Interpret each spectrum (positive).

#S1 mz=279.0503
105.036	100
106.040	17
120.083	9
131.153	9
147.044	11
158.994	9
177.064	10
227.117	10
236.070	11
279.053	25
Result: Tentative composition C13H11O7+. This ion alone may not settle the call. Much of the strong signal is not assigned to this ion. Eluted at 97 s.

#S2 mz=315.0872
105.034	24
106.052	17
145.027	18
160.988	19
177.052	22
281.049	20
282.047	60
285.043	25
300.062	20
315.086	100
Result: Ion C17H15O6+, likely [M+H]+ of C17H14O6; structure open. Much of the strong signal is not assigned to this ion. Eluted at 202 s.

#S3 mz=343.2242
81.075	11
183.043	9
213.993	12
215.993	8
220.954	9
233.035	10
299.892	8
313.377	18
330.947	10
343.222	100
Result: Tentative composition C20H32NaO3+. This ion alone may not settle the call. Eluted at 515 s.

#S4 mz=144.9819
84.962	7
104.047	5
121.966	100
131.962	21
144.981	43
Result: Likely inorganic or metal-containing ion. A better scan would help confirm this. (p = 0.77). Eluted at 529 s.

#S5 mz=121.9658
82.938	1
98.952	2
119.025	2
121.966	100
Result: Likely inorganic or metal-containing ion. A better scan would help confirm this. (p = 0.77). Eluted at 853 s.

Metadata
Organism or sample type: Citrus sinensis
Instrument: maXis 4G
Run details: extract: ethanol (100%); material: leaf
Dataset: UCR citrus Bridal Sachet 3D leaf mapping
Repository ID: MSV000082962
